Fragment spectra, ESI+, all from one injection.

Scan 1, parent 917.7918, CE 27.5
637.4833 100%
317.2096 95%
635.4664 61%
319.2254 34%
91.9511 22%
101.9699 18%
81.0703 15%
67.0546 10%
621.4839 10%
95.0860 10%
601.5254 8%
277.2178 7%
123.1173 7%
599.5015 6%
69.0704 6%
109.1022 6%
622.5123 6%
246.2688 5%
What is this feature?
Small ions: 123.1173 C9H15+, 109.1022 C8H13+, 95.0860 C7H11+, 81.0703 C6H9+, 69.0704 C5H9+, 67.0546 C5H7+. Formula: undetermined. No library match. The spectrum may be mixed. Retention time: 18.0 min.

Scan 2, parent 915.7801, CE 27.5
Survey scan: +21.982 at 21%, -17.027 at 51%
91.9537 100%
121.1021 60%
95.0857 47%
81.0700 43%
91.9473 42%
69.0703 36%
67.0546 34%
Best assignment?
Ion formula probably C57H104NO7+. What was isolated is the M+1 isotope of that ion. Retention time: 18.9 min.

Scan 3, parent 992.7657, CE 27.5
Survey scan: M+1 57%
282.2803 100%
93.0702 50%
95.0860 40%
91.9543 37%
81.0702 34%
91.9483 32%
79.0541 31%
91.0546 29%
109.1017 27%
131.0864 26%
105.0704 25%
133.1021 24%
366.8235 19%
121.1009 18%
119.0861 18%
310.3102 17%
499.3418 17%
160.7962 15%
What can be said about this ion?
Small ions: 133.1021 C10H13+, 131.0864 C10H11+, 121.1009 C9H13+, 119.0861 C9H11+, 109.1017 C8H13+, 105.0704 C8H9+, 95.0860 C7H11+, 93.0702 C7H9+, 91.0546 C7H7+, 81.0702 C6H9+, 79.0541 C6H7+. Formula: undetermined. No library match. Retention time: 18.7 min.

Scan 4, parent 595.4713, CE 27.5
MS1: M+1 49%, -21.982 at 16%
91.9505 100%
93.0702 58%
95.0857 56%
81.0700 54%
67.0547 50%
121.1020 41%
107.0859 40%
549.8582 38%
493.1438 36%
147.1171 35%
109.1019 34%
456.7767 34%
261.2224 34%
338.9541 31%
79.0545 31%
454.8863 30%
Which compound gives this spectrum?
The ion is C39H63O4+. Class: Glycerolipids. This scan alone may not settle the call. Retention time: 18.8 min.
Peaks: m/z 67.0547 C5H7+; m/z 79.0545 C6H7+; m/z 81.0700 C6H9+; m/z 93.0702 C7H9+; m/z 95.0857 C7H11+; m/z 107.0859 C8H11+; m/z 109.1019 C8H13+; m/z 121.1020 C9H13+; m/z 147.1171 C11H15+; m/z 261.2224 C18H29O+

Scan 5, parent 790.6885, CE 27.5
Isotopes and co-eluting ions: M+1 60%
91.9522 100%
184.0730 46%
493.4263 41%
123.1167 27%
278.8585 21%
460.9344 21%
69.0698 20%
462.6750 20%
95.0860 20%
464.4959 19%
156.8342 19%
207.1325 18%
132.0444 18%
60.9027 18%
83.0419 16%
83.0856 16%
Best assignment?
Small ions: 123.1167 C9H15+, 95.0860 C7H11+, 83.0856 C6H11+, 69.0698 C5H9+. Formula: undetermined. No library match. Retention time: 18.9 min.

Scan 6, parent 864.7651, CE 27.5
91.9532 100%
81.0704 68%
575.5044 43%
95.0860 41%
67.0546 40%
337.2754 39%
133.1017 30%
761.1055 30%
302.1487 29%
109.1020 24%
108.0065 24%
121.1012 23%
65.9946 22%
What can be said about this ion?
Ion formula probably C53H102NO7+. This spectrum alone may not be enough to confirm it. The spectrum may be mixed. Retention time: 18.2 min.
Peaks: m/z 67.0546 C5H7+; m/z 81.0704 C6H9+; m/z 95.0860 C7H11+; m/z 109.1020 C8H13+; m/z 121.1012 C9H13+; m/z 133.1017 C10H13+; m/z 337.2754 C21H37O3+; m/z 575.5044 C37H67O4+

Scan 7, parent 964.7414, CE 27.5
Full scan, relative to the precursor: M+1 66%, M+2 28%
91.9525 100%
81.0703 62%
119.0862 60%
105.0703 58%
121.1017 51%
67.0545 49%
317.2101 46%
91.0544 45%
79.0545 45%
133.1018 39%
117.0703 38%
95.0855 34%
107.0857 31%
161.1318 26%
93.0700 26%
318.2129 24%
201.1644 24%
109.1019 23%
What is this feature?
Small ions: 133.1018 C10H13+, 121.1017 C9H13+, 119.0862 C9H11+, 117.0703 C9H9+, 109.1019 C8H13+, 107.0857 C8H11+, 105.0703 C8H9+, 95.0855 C7H11+, 93.0700 C7H9+, 91.0544 C7H7+, 81.0703 C6H9+, 79.0545 C6H7+, 67.0545 C5H7+. Formula: undetermined. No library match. Retention time: 18.0 min.

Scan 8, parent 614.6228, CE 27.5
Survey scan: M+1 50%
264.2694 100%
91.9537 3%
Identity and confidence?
C42H80NO+; most likely C42H83NO3 as [M+H-2H2O]+. No structure assigned. Retention time: 18.0 min.
Peaks: m/z 264.2694 C18H34N+

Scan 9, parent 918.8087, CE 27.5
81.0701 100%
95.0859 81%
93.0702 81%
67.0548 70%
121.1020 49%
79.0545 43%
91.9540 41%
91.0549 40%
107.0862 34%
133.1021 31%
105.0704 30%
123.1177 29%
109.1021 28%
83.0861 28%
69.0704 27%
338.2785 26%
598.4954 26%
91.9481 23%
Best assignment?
C57H108NO7+; most likely C57H104O7 as [M+NH4]+. No structure assigned. The spectrum may be mixed. Retention time: 18.6 min.
Peaks: m/z 67.0548 C5H7+; m/z 69.0704 C5H9+; m/z 79.0545 C6H7+; m/z 81.0701 C6H9+; m/z 83.0861 C6H11+; m/z 91.0549 C7H7+; m/z 93.0702 C7H9+; m/z 95.0859 C7H11+; m/z 105.0704 C8H9+; m/z 107.0862 C8H11+; m/z 109.1021 C8H13+; m/z 121.1020 C9H13+; m/z 123.1177 C9H15+; m/z 133.1021 C10H13+

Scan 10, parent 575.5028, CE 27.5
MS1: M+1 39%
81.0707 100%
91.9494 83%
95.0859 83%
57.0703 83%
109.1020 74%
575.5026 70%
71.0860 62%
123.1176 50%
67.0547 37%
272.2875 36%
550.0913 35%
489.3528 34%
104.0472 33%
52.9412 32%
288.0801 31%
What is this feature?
Ion formula probably C37H67O4+. This spectrum alone may not be enough to confirm it. Retention time: 18.0 min.
Peaks: m/z 57.0703 C4H9+; m/z 67.0547 C5H7+; m/z 71.0860 C5H11+; m/z 81.0707 C6H9+; m/z 95.0859 C7H11+; m/z 109.1020 C8H13+; m/z 123.1176 C9H15+; m/z 575.5026 C37H67O4+ precursor

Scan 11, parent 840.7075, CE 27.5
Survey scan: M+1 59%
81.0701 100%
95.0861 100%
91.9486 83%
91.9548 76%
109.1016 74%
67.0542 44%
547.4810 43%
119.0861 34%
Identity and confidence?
The ion is C53H94NO6+. Class: Glycerolipids. This scan alone may not settle the call. Retention time: 18.7 min.
Peaks: m/z 67.0542 C5H7+; m/z 81.0701 C6H9+; m/z 95.0861 C7H11+; m/z 109.1016 C8H13+; m/z 119.0861 C9H11+

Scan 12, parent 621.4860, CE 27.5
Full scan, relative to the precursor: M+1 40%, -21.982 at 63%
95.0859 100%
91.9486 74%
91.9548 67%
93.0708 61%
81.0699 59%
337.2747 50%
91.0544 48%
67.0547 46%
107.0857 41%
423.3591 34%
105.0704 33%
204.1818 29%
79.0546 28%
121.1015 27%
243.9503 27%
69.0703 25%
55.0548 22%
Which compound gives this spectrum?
Small ions: 121.1015 C9H13+, 107.0857 C8H11+, 105.0704 C8H9+, 95.0859 C7H11+, 93.0708 C7H9+, 91.0544 C7H7+, 81.0699 C6H9+, 79.0546 C6H7+, 69.0703 C5H9+, 67.0547 C5H7+, 55.0548 C4H7+. Formula: undetermined. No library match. Retention time: 18.5 min.

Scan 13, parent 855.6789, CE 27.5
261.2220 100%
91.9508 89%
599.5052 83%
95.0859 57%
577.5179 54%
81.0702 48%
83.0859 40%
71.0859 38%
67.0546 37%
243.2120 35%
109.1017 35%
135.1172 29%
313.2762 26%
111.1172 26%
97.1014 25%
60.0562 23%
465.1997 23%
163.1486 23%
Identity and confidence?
Small ions: 163.1486 C12H19+, 135.1172 C10H15+, 111.1172 C8H15+, 109.1017 C8H13+, 97.1014 C7H13+, 95.0859 C7H11+, 83.0859 C6H11+, 81.0702 C6H9+, 71.0859 C5H11+, 67.0546 C5H7+. Formula: undetermined. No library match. The spectrum may be mixed. Retention time: 18.5 min.

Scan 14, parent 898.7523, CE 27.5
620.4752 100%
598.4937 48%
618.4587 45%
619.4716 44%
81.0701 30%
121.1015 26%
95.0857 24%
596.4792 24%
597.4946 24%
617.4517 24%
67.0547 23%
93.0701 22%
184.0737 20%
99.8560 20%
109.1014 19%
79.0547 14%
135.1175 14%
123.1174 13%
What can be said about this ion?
The ion is C55H102NaO7+. Class: Glycerolipids. What was isolated is the M+1 isotope of that ion. The spectrum may be mixed. Retention time: 18.8 min.

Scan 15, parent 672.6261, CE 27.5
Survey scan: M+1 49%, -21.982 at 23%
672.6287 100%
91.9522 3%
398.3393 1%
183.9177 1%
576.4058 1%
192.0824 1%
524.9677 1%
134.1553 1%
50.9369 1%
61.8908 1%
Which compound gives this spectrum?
Ion formula probably C42H83NNaO3+. This ion alone may not settle the call. Retention time: 18.1 min.

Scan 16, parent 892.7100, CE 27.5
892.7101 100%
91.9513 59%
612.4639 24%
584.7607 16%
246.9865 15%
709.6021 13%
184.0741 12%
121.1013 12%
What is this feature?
Ion formula probably C55H96NaO7+. What was isolated is the M+1 isotope of that ion. Retention time: 17.7 min.

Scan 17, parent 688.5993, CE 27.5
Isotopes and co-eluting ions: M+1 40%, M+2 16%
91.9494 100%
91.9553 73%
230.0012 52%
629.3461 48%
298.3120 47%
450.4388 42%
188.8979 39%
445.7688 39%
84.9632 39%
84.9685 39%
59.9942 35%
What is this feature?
Ion formula probably C42H83KNO3+. This ion alone may not settle the call. Some main peaks are unassigned, so the spectrum may be mixed. Retention time: 18.0 min.

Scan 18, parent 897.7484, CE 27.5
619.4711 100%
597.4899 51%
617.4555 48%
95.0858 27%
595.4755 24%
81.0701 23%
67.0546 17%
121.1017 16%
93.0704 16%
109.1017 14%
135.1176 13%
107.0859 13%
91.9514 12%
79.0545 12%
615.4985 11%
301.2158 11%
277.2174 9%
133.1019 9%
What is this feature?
The ion is C55H102NaO7+. The spectrum may be mixed. Retention time: 18.8 min.
Peaks: m/z 67.0546 C5H7+; m/z 79.0545 C6H7+; m/z 81.0701 C6H9+; m/z 93.0704 C7H9+; m/z 95.0858 C7H11+; m/z 107.0859 C8H11+; m/z 109.1017 C8H13+; m/z 121.1017 C9H13+; m/z 133.1019 C10H13+; m/z 135.1176 C10H15+; m/z 277.2174 C18H29O2+; m/z 595.4755 C37H64NaO4+; m/z 597.4899 C37H66NaO4+

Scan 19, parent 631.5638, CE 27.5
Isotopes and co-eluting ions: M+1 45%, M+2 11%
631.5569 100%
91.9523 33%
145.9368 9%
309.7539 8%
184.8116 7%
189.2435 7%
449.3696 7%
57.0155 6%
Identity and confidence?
Reads as inorganic or metal-containing ion. Retention time: 17.8 min.

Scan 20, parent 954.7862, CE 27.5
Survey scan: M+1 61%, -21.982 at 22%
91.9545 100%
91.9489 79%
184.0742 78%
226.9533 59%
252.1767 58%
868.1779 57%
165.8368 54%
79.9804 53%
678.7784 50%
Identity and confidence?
Ion formula probably C56H109NO8P+. Some main peaks are unassigned, so the spectrum may be mixed. Retention time: 18.0 min.

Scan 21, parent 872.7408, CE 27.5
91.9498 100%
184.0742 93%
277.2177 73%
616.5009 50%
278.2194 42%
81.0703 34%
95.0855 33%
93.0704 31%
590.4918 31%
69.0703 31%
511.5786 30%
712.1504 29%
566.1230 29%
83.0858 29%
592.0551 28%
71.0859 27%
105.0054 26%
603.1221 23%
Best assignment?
Small ions: 95.0855 C7H11+, 93.0704 C7H9+, 83.0858 C6H11+, 81.0703 C6H9+, 71.0859 C5H11+, 69.0703 C5H9+. Formula: undetermined. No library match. The spectrum may be mixed. Retention time: 18.8 min.

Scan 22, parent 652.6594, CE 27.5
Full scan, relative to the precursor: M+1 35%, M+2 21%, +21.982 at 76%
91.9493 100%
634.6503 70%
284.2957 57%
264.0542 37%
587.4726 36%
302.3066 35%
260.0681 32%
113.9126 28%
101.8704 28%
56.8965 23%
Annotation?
Ion formula probably C42H86NO3+. Some main peaks are unassigned, so the spectrum may be mixed. Retention time: 18.5 min.

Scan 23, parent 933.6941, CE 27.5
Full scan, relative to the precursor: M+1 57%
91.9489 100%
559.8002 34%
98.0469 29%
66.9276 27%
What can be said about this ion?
The ion is C57H98KO7+. This ion alone may not settle the call. Some main peaks are unassigned, so the spectrum may be mixed. Retention time: 17.9 min.

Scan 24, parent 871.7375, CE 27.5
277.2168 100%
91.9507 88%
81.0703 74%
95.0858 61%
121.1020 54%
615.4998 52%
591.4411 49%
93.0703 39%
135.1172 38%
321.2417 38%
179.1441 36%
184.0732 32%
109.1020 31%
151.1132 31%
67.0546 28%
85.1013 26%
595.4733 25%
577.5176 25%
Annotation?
Small ions: 151.1132 C10H15O+, 135.1172 C10H15+, 121.1020 C9H13+, 109.1020 C8H13+, 95.0858 C7H11+, 93.0703 C7H9+, 85.1013 C6H13+, 81.0703 C6H9+, 67.0546 C5H7+. Formula: undetermined. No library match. The spectrum may be mixed. Retention time: 18.7 min.

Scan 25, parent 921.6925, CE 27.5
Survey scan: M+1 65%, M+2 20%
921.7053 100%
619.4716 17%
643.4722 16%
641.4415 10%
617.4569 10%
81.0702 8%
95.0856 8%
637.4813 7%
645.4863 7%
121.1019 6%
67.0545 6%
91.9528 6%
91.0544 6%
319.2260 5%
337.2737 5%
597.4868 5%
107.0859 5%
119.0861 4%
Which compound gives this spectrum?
Ion formula probably C59H94NaO6+. Retention time: 18.6 min.
Peaks: m/z 67.0545 C5H7+; m/z 81.0702 C6H9+; m/z 91.0544 C7H7+; m/z 95.0856 C7H11+; m/z 107.0859 C8H11+; m/z 119.0861 C9H11+; m/z 121.1019 C9H13+; m/z 921.7053 C59H94NaO6+ precursor

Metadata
Source: Mus musculus
Instrument: Thermo Q Exactive Orbitrap
Study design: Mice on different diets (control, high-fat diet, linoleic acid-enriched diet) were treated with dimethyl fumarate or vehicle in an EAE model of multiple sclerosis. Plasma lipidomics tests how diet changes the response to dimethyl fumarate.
Treatment: dimethyl fumarate
Material: blood plasma
Medium: control diet
Sample metadata: sample source: Plasma; diet: ctrl
Title: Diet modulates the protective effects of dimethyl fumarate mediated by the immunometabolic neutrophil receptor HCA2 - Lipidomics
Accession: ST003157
